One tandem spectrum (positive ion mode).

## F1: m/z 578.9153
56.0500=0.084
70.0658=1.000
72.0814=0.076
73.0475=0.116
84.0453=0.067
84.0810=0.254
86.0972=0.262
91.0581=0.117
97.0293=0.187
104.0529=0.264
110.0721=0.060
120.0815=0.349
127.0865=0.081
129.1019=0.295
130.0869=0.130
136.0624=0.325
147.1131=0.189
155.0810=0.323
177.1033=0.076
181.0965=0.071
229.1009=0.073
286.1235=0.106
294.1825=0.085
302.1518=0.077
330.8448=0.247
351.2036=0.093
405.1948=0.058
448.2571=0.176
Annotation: Small ions: 147.1131 C6H15N2O2+, 136.0624 C5H6N5+, 130.0869 C6H12NO2+, 120.0815 C8H10N+, 110.0721 C5H8N3+, 97.0293 C5H5O2+, 86.0972 C5H12N+, 84.0810 C5H10N+, 72.0814 C4H10N+, 70.0658 C4H8N+, 56.0500 C3H6N+. Often a marker: 136.0624 (protonated adenine), 120.0815 (phenylalanine immonium), 86.0972 (leucine or isoleucine immonium); isomers are possible. Formula: undetermined. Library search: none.

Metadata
Species named by the depositors: Rattus norvegicus
MS platform: Thermo Q Exactive HF-X Orbitrap
Run details: method: positive ion mode, reversed phase HSS T3; chromatography: Reversed phase; ACQUITY UPLC HSS T3 (100 x 2.1mm,1.8um); material: Rat H9C2 cell line
Study: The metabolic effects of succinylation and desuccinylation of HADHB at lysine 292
